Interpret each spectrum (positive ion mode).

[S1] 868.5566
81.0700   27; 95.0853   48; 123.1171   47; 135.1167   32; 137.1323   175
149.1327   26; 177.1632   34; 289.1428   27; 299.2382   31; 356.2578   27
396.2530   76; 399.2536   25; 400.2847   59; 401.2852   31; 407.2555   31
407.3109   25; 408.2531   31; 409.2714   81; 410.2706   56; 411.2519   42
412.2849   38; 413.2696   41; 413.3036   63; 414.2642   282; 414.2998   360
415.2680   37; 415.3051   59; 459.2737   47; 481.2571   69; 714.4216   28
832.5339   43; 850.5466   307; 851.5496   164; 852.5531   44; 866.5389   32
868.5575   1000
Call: Neutral losses: H2O to 850.5466, 2 H2O to 832.5339. By mass alone: 149.1327 C11H17+, 135.1167 C10H15+, 95.0853 C7H11+, 81.0700 C6H9+. No formula scored well. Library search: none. It comes off at 12.7 min.

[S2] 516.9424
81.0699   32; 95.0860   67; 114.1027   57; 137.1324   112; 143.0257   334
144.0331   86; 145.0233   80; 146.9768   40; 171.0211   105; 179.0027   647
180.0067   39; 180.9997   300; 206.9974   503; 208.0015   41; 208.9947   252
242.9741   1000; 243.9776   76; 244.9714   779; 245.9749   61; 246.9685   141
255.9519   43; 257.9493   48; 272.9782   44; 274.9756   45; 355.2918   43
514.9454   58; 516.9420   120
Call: By mass alone: 95.0860 C7H11+. No formula scored well. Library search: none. It comes off at 12.9 min.

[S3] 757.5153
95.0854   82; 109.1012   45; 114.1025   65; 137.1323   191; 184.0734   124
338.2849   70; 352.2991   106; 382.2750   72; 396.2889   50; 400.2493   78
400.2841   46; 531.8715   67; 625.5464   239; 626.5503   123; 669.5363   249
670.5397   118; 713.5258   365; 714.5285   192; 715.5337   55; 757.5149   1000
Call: Neutral losses: CO2 to 713.5258. By mass alone: 109.1012 C8H13+, 95.0854 C7H11+. No formula scored well. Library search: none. It comes off at 12.7 min.

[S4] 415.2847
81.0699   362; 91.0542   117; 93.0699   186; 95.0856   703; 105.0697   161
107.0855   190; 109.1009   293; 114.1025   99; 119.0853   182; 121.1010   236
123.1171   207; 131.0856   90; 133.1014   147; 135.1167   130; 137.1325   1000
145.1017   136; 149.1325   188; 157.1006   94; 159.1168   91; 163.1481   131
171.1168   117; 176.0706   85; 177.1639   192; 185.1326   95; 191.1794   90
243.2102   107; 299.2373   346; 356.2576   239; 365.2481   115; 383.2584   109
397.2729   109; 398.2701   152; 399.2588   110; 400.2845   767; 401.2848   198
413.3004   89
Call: Tentative composition C26H39O4+. This ion alone may not settle the call. Estimated probability 0.75. It comes off at 12.5 min.
Peak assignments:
81.0699 = C6H9+
91.0542 = C7H7+
93.0699 = C7H9+
95.0856 = C7H11+
105.0697 = C8H9+
107.0855 = C8H11+
109.1009 = C8H13+
119.0853 = C9H11+
131.0856 = C10H11+
133.1014 = C10H13+
135.1167 = C10H15+
145.1017 = C11H13+
149.1325 = C11H17+
157.1006 = C12H13+
159.1168 = C12H15+
163.1481 = C12H19+
171.1168 = C13H15+
177.1639 = C13H21+
185.1326 = C14H17+
191.1794 = C14H23+
243.2102 = C18H27+
299.2373 = C21H31O+
365.2481 = C25H33O2+
383.2584 = C25H35O3+
397.2729 = C26H37O3+

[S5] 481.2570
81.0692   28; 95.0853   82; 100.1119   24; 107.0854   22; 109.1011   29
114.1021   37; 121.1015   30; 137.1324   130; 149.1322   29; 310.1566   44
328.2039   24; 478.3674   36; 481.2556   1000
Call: Ion C27H38NaO6+, likely [M+Na]+ of C27H38O6; structure open. This ion alone may not settle the call. Estimated probability 0.79. It comes off at 12.6 min.
Peak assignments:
81.0692 = C6H9+
95.0853 = C7H11+
107.0854 = C8H11+
109.1011 = C8H13+
149.1322 = C11H17+
481.2556 = precursor

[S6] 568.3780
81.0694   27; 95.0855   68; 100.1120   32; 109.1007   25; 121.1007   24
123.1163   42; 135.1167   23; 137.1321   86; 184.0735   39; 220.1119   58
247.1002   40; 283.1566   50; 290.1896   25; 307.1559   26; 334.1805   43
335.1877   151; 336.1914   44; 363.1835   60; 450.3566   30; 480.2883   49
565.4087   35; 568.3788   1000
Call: By mass alone: 135.1167 C10H15+, 100.1120 C6H14N+, 95.0855 C7H11+. No formula scored well. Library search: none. It comes off at 12.8 min.

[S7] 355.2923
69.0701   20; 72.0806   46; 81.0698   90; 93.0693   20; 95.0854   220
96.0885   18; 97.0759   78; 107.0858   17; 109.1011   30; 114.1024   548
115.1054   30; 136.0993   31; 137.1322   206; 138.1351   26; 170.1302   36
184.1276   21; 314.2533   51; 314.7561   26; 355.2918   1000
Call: By mass alone: 109.1011 C8H13+, 97.0759 C5H9N2+, 95.0854 C7H11+, 81.0698 C6H9+, 72.0806 C4H10N+. No formula scored well. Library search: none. It comes off at 12.9 min.

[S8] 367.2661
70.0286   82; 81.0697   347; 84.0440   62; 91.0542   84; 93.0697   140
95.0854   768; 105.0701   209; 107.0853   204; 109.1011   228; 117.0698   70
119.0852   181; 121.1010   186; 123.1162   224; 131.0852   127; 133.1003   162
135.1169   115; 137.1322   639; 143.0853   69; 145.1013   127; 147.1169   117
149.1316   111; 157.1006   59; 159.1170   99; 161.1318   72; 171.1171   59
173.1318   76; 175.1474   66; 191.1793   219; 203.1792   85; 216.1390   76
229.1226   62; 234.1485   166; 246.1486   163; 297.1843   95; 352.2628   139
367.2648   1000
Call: By mass alone: 171.1171 C13H15+, 159.1170 C12H15+, 147.1169 C11H15+, 145.1013 C11H13+, 143.0853 C11H11+, 135.1169 C10H15+, 131.0852 C10H11+, 119.0852 C9H11+, 117.0698 C9H9+, 109.1011 C8H13+, 107.0853 C8H11+, 105.0701 C8H9+, 95.0854 C7H11+, 93.0697 C7H9+, 91.0542 C7H7+, 84.0440 C4H6NO+, 81.0697 C6H9+, 70.0286 C3H4NO+. No formula scored well. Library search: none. It comes off at 12.9 min.

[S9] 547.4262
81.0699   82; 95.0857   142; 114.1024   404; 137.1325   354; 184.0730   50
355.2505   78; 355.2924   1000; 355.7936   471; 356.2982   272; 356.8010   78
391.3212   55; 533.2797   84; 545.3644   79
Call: By mass alone: 95.0857 C7H11+, 81.0699 C6H9+. No formula scored well. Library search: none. It comes off at 12.9 min.

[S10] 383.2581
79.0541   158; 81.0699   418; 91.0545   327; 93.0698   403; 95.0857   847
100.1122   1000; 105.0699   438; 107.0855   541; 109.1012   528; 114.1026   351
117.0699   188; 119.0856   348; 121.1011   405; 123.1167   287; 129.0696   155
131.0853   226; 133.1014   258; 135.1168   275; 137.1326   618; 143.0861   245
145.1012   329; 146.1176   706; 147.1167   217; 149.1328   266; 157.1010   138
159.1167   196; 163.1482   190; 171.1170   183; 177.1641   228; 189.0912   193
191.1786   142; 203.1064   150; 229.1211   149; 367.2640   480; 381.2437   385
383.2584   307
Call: By mass alone: 171.1170 C13H15+, 163.1482 C12H19+, 159.1167 C12H15+, 157.1010 C12H13+, 149.1328 C11H17+, 147.1167 C11H15+, 145.1012 C11H13+, 143.0861 C11H11+, 135.1168 C10H15+, 133.1014 C10H13+, 131.0853 C10H11+, 129.0696 C10H9+, 119.0856 C9H11+, 117.0699 C9H9+, 109.1012 C8H13+, 107.0855 C8H11+, 105.0699 C8H9+, 100.1122 C6H14N+, 95.0857 C7H11+, 93.0698 C7H9+, 91.0545 C7H7+, 81.0699 C6H9+, 79.0541 C6H7+. No formula scored well. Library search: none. It comes off at 13.0 min.

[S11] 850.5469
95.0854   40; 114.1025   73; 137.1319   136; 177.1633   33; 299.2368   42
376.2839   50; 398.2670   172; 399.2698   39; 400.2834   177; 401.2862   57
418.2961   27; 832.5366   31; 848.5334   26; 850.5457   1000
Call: Neutral losses: H2O to 832.5366. By mass alone: 95.0854 C7H11+. No formula scored well. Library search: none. It comes off at 12.8 min.

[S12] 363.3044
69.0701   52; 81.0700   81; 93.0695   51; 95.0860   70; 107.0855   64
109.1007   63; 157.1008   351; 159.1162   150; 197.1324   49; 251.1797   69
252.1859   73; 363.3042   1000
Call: Tentative composition C27H39+. Estimated probability 0.89. It comes off at 12.6 min.
Peak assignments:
69.0701 = C5H9+
81.0700 = C6H9+
93.0695 = C7H9+
95.0860 = C7H11+
107.0855 = C8H11+
109.1007 = C8H13+
157.1008 = C12H13+
159.1162 = C12H15+
197.1324 = C15H17+
251.1797 = C19H23+
363.3042 = precursor

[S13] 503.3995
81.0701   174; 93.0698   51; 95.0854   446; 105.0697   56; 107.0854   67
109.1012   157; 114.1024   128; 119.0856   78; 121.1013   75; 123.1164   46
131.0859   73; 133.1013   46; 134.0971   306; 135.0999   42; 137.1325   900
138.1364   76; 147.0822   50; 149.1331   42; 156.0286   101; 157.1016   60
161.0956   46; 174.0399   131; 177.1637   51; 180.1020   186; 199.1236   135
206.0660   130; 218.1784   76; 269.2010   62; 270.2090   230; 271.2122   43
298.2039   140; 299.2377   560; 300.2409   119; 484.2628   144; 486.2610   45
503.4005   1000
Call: By mass alone: 157.1016 C12H13+, 134.0971 C9H12N+, 133.1013 C10H13+, 131.0859 C10H11+, 119.0856 C9H11+, 109.1012 C8H13+, 107.0854 C8H11+, 105.0697 C8H9+, 95.0854 C7H11+, 93.0698 C7H9+, 81.0701 C6H9+. No formula scored well. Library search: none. It comes off at 12.5 min.

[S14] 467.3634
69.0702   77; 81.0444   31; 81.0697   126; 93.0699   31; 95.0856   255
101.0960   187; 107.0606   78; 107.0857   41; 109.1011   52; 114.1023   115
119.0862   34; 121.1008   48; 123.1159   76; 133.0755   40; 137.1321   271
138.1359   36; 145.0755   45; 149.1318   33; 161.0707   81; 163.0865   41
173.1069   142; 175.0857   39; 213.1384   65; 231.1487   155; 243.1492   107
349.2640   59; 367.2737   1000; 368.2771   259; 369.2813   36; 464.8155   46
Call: By mass alone: 109.1011 C8H13+, 95.0856 C7H11+, 81.0697 C6H9+, 69.0702 C5H9+. Candidate ion formulas, none certain: C30H47N2O2+ (85% of fragment height). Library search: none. It comes off at 12.9 min.

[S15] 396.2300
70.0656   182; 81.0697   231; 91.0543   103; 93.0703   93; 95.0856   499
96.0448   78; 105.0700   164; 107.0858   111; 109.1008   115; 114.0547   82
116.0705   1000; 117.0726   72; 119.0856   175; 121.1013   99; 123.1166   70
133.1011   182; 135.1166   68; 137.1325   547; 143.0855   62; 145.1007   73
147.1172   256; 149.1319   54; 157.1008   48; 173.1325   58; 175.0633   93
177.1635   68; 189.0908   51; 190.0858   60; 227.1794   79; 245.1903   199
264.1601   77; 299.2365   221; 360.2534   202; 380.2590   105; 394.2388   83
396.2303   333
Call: Neutral losses: HCl to 360.2534. By mass alone: 173.1325 C13H17+, 147.1172 C11H15+, 143.0855 C11H11+, 135.1166 C10H15+, 133.1011 C10H13+, 119.0856 C9H11+, 116.0705 C5H10NO2+, 114.0547 C5H8NO2+, 109.1008 C8H13+, 107.0858 C8H11+, 105.0700 C8H9+, 95.0856 C7H11+, 93.0703 C7H9+, 91.0543 C7H7+, 81.0697 C6H9+, 70.0656 C4H8N+. Candidate ion formulas, none certain: C21H35NO4P+ (88% of fragment height). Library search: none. It comes off at 12.5 min.

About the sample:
Species: Dictyonella (sponge)
Setting: Solomon Islands
Method: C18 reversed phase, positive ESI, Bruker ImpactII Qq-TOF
Material: frozen sponge tissue
Extract: dichloromethane-methanol (1:1)
Project: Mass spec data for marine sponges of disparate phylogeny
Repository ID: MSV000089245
